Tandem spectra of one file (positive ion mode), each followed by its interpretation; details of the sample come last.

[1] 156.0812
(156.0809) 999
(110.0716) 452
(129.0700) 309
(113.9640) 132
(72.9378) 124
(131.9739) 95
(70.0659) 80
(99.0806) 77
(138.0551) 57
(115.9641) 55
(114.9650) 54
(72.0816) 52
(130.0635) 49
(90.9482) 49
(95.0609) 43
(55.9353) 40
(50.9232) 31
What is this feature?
Tentative composition C11H10N+. Eluted at 1.3 min.

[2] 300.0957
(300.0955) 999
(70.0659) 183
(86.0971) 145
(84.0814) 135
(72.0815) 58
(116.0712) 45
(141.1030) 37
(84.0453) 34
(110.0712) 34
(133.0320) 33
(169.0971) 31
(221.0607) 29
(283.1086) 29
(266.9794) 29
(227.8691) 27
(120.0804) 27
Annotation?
Low-mass fragments fit 141.1030 C7H13N2O+, 120.0804 C8H10N+, 116.0712 C5H10NO2+, 110.0712 C5H8N3+, 86.0971 C5H12N+, 84.0814 C5H10N+, 84.0453 C4H6NO+, 72.0815 C4H10N+, 70.0659 C4H8N+. Formula: undetermined. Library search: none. Eluted at 1.4 min.

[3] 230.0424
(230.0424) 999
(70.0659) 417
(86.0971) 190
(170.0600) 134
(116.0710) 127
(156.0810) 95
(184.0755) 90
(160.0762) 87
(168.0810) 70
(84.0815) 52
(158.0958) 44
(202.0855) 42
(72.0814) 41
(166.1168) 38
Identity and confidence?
Composition C10H9NNaO4+; not identified further. This ion alone may not settle the call. Eluted at 1.4 min.

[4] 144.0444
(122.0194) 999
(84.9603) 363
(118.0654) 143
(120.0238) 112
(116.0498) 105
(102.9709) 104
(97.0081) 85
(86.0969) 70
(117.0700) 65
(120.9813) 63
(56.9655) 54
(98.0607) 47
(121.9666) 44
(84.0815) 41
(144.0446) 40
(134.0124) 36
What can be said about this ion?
Tentative composition C9H6NO+. A better scan would help confirm this. Eluted at 1.4 min.

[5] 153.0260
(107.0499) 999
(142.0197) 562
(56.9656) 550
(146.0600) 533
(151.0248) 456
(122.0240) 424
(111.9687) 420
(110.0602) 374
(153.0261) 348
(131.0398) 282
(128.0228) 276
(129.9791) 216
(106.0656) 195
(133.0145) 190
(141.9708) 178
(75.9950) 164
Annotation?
Low-mass fragments fit 107.0499 C7H7O+. Formula: undetermined. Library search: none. Eluted at 1.5 min.

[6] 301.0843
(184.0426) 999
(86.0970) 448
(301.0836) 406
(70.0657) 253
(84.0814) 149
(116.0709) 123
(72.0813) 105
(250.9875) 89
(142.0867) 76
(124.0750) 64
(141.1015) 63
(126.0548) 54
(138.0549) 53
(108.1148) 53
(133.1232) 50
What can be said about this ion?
Tentative composition C12H17N2O5S+. Eluted at 1.6 min.
Peak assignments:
  70.0657 C4H8N+
  72.0813 C4H10N+
  84.0814 C5H10N+
  86.0970 C5H12N+
  116.0709 C5H10NO2+
  124.0750 C7H10NO+
  126.0548 C6H8NO2+
  138.0549 C7H8NO2+
  142.0867 C7H12NO2+
  184.0426 C8H10NO2S+
  301.0836 C12H17N2O5S+ (precursor)

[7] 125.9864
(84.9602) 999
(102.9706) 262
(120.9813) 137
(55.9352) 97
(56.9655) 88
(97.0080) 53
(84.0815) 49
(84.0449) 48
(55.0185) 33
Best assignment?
Reads as calcium adduct ion (CaC3H4NO2+). Eluted at 1.6 min.

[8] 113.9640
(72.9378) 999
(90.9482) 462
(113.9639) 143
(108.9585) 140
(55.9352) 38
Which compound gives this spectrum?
Reads as iron adduct ion (FeC2H4NO+). Eluted at 1.7 min.

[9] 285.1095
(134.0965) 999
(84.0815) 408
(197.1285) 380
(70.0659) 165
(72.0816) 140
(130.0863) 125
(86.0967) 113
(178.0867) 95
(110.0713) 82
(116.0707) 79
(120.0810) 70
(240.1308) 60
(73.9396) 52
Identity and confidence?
Low-mass fragments fit 134.0965 C9H12N+, 130.0863 C6H12NO2+, 120.0810 C8H10N+, 116.0707 C5H10NO2+, 110.0713 C5H8N3+, 86.0967 C5H12N+, 84.0815 C5H10N+, 72.0816 C4H10N+, 70.0659 C4H8N+. Formula: undetermined. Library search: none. Eluted at 1.7 min.

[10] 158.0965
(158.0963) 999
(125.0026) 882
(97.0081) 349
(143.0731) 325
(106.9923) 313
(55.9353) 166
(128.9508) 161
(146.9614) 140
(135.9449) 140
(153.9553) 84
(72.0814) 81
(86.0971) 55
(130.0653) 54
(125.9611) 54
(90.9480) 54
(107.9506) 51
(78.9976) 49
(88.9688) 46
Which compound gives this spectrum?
Composition C11H12N+; not identified further. May be an in-source fragment. Some main peaks are unassigned, so the spectrum may be mixed. Eluted at 1.8 min.

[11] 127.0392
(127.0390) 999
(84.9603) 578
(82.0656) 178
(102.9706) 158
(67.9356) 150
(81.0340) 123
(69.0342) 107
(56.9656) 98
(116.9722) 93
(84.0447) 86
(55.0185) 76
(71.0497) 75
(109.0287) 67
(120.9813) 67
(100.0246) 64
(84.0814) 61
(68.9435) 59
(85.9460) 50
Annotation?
Precursor loses H2O to 109.0287, CH2O2 to 81.0340. Low-mass fragments fit 109.0287 C6H5O2+, 81.0340 C5H5O+, 71.0497 C4H7O+, 69.0342 C4H5O+, 55.0185 C3H3O+. Formula: undetermined. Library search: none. Eluted at 1.8 min.

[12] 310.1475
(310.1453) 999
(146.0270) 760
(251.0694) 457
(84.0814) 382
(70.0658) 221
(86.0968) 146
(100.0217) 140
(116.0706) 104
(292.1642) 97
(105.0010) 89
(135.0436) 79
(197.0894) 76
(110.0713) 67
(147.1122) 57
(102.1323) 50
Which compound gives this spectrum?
Low-mass fragments fit 116.0706 C5H10NO2+, 110.0713 C5H8N3+, 86.0968 C5H12N+, 84.0814 C5H10N+, 70.0658 C4H8N+. Formula: undetermined. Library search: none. Eluted at 1.9 min.

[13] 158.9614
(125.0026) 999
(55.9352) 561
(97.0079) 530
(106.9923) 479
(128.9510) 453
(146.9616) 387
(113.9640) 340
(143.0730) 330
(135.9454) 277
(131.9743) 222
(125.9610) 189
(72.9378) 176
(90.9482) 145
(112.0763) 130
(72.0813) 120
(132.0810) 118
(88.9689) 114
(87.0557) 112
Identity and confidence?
Reads as inorganic or metal-containing ion. Eluted at 1.9 min.

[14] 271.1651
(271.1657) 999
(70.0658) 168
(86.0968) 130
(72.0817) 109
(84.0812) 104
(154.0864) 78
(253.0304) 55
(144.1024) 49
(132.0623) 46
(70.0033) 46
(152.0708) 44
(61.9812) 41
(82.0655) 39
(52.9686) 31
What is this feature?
Ion C13H23N2O4+, likely [M+H]+ of C13H22N2O4; structure open. Eluted at 1.9 min.
Structure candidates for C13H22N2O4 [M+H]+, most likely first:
  CC(C)C1NC(=O)COC(=O)C(C(C)C)N(C)C1=O (in silico) 0.07
  CCC1C(=O)OCC(=O)NC(CC(C)C)C(=O)N1C (in silico) 0.05
  other 0.88
Peak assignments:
  70.0658 C4H8N+
  72.0817 C4H10N+
  82.0655 C5H8N+
  84.0812 C5H10N+
  86.0968 C5H12N+
  144.1024 C7H14NO2+
  152.0708 C8H10NO2+
  154.0864 C8H12NO2+
  271.1657 C13H23N2O4+ (precursor)

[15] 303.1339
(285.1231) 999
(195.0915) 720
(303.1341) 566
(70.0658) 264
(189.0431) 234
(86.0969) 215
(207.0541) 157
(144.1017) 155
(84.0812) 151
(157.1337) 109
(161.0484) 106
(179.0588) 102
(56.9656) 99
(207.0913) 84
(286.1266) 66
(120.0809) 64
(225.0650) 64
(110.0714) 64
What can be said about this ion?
[M+H]+ of C16H18N2O4; best candidate, uncertain: Aspergillspin B, OCC(O)C(O)CC(O)c1nccc2c1[nH]c1ccccc12. Eluted at 1.9 min.
Structure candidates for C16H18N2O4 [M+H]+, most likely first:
  Aspergillspin B, OCC(O)C(O)CC(O)c1nccc2c1[nH]c1ccccc12 0.51
  other 0.49
Peak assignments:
  70.0658 C4H8N+
  84.0812 C5H10N+
  86.0969 C5H12N+
  120.0809 C8H10N+
  144.1017 C7H14NO2+
  161.0484 C9H7NO2+•
  179.0588 C9H9NO3+•
  189.0431 C10H7NO3+•
  195.0915 C13H11N2+
  207.0913 C14H11N2+ loss of C2H8O4
  285.1231 C16H17N2O3+ loss of H2O
  303.1341 C16H19N2O4+ (precursor)

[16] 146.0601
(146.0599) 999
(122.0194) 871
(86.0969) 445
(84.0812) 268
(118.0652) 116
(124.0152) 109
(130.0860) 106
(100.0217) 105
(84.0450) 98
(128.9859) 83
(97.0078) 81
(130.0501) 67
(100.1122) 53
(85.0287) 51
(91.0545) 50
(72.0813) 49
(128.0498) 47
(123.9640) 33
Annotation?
Tentative composition C9H8NO+. May be an in-source fragment. Some main peaks are unassigned, so the spectrum may be mixed. Eluted at 1.9 min.

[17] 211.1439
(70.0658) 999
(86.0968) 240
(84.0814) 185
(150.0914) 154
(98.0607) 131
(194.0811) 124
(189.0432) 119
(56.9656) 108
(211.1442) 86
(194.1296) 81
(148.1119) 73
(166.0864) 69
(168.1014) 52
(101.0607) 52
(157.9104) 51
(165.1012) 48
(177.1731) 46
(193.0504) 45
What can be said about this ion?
Ion C11H19N2O2+, likely [M+H]+ of C11H18N2O2; structure open. Eluted at 2.0 min.
Structure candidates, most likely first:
  Pro-ile, CCC(C)C(NC(=O)C1CCCN1)C(=O)O as [M+H-H2O]+ 0.09
  Cyclo(proline-leucine), CC(C)CC1NC(=O)C2CCCN2C1=O as [M+H]+ 0.06
  other 0.85
Peak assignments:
  70.0658 C4H8N+
  84.0814 C5H10N+
  86.0968 C5H12N+
  98.0607 C5H8NO+
  101.0607 C5H9O2+
  148.1119 C10H14N+ loss of CH5NO2
  150.0914 C9H12NO+ loss of C2H7NO
  166.0864 C9H12NO2+ loss of C2H7N
  168.1014 C9H14NO2+ loss of C2H5N
  211.1442 C11H19N2O2+ (precursor)

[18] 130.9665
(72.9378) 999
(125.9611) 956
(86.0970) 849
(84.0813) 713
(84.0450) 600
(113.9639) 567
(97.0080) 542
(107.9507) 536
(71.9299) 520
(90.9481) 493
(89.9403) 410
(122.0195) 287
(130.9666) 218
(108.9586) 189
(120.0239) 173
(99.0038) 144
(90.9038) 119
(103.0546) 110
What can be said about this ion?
Reads as inorganic or metal-containing ion. Eluted at 2.1 min.

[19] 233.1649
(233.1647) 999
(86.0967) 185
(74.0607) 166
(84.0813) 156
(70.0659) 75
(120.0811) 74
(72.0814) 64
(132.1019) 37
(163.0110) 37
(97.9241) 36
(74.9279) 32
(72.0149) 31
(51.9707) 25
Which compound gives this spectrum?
Ion C14H21N2O+, likely [M+H]+ of C14H20N2O; structure open. A better scan would help confirm this. Eluted at 2.1 min.
Structure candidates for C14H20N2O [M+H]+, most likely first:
  Cc1cccc(C)c1NC(=O)C1CCCCN1 0.08
  Pyrrocaine, Cc1cccc(C)c1NC(=O)CN1CCCC1 0.03
  other 0.89
Peak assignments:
  70.0659 C4H8N+
  72.0814 C4H10N+
  74.0607 C3H8NO+
  84.0813 C5H10N+
  86.0967 C5H12N+
  120.0811 C8H10N+
  233.1647 C14H21N2O+ (precursor)

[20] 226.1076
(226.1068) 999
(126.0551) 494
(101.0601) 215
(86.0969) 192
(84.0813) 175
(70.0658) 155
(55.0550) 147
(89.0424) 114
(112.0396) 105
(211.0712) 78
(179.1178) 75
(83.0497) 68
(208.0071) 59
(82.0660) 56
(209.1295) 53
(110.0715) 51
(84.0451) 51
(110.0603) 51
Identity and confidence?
Ion C11H16NO4+, likely [M+H]+ of C11H15NO4; structure open. Eluted at 2.1 min.
Peak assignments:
  55.0550 C4H7+
  70.0658 C4H8N+
  82.0660 C5H8N+
  83.0497 C5H7O+
  84.0451 C4H6NO+
  84.0813 C5H10N+
  86.0969 C5H12N+
  101.0601 C5H9O2+
  110.0603 C6H8NO+
  112.0396 C5H6NO2+
  126.0551 C6H8NO2+
  226.1068 C11H16NO4+ (precursor)

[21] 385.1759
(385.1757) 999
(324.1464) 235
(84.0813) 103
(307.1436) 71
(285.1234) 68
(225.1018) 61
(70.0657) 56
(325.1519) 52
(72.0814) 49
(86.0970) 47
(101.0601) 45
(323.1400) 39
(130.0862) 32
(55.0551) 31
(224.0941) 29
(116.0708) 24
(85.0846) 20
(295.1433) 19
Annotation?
Formula candidates: C21H25N2O5+ (score 0.68, explains 87%). Top candidate: [M+H]+ of C21H24N2O5. If C21H25N2O5+: peaks explained: 323.1400 C19H19N2O3+, 307.1436 C19H19N2O2+, 295.1433 C18H19N2O2+, 285.1234 C16H17N2O3+, 225.1018 C14H13N2O+, 130.0862 C6H12NO2+, 116.0708 C5H10NO2+, 101.0601 C5H9O2+, 86.0970 C5H12N+, 84.0813 C5H10N+, 72.0814 C4H10N+, 70.0657 C4H8N+, 55.0551 C4H7+. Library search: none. Eluted at 2.1 min.

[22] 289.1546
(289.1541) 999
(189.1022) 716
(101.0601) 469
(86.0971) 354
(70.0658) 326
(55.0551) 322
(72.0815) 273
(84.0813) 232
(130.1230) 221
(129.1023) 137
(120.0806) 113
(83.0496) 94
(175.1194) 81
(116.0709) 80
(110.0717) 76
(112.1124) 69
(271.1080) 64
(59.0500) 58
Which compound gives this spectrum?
Tentative composition C16H21N2O3+. A better scan would help confirm this. Eluted at 2.2 min.
Peak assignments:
  55.0551 C4H7+
  59.0500 C3H7O+
  70.0658 C4H8N+
  72.0815 C4H10N+
  83.0496 C5H7O+
  84.0813 C5H10N+
  86.0971 C5H12N+
  101.0601 C5H9O2+
  112.1124 C7H14N+
  116.0709 C5H10NO2+
  120.0806 C8H10N+
  129.1023 C6H13N2O+
  130.1230 C7H16NO+
  189.1022 C11H13N2O+
  289.1541 C16H21N2O3+ (precursor)

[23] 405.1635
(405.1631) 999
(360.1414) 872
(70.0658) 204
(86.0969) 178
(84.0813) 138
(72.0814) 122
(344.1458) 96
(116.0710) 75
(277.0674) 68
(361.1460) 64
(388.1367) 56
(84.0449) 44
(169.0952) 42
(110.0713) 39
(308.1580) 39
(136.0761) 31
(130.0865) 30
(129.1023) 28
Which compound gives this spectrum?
Low-mass fragments fit 116.0710 C5H10NO2+, 86.0969 C5H12N+, 84.0813 C5H10N+, 84.0449 C4H6NO+, 72.0814 C4H10N+, 70.0658 C4H8N+. Formula candidates: C24H25N2O2S+ (score 0.28, explains 85%). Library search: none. Eluted at 2.2 min.

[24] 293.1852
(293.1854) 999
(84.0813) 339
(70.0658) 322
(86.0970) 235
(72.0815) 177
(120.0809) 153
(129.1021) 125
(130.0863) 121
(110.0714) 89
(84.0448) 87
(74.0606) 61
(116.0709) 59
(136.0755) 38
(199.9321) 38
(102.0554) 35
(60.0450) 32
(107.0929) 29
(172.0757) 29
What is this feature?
Composition C16H25N2O3+; not identified further. A better scan would help confirm this. Eluted at 2.2 min.
Structure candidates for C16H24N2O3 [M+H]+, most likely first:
  CC(=O)NC(CCCCNCCc1ccccc1)C(=O)O 0.12
  other 0.88
Peak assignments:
  60.0450 C2H6NO+
  70.0658 C4H8N+
  72.0815 C4H10N+
  74.0606 C3H8NO+
  84.0448 C4H6NO+
  84.0813 C5H10N+
  86.0970 C5H12N+
  102.0554 C4H8NO2+
  116.0709 C5H10NO2+
  120.0809 C8H10N+
  129.1021 C6H13N2O+
  130.0863 C6H12NO2+
  136.0755 C8H10NO+
  293.1854 C16H25N2O3+ (precursor)

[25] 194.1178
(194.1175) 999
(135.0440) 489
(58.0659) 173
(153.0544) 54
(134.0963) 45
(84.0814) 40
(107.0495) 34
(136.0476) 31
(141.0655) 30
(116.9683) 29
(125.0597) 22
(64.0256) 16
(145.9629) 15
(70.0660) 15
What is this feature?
[M]+ of C11H16NO2; best candidate, uncertain: (4-carboxyphenyl)methyl-trimethylazanium, C[N+](C)(C)Cc1ccc(C(=O)O)cc1. Eluted at 2.2 min.
Structure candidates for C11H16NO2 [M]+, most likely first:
  (4-carboxyphenyl)methyl-trimethylazanium, C[N+](C)(C)Cc1ccc(C(=O)O)cc1 0.55
  (3-carboxyphenyl)methyl-trimethylazanium, C[N+](C)(C)Cc1cccc(C(=O)O)c1 0.06
  other 0.39
Peak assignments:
  58.0659 C3H8N+
  84.0814 C5H10N+
  107.0495 C7H7O+ loss of C4H9NO
  125.0597 C7H9O2+ loss of C4H7N
  134.0963 C9H12N+ loss of C2H4O2
  135.0440 C8H7O2+ loss of C3H9N
  194.1175 C11H16NO2+ (precursor)

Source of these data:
Organism or sample type: Rattus norvegicus
Instrument: Q Exactive
Study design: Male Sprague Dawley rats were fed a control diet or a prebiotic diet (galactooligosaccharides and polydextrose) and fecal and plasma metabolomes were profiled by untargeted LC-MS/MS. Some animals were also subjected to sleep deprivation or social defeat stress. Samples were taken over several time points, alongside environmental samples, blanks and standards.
Strain: Sprague Dawley
Treatment: prebiotic diet (GOS and polydextrose)
Time: time point 1
Method: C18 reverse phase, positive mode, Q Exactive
Latitude and longitude as deposited: 42.06 N, 87.67 W
Extract: methanol-water methanol-water (1:1)
Material: feces
Title: ONR Primary - Stool and Plasma
MassIVE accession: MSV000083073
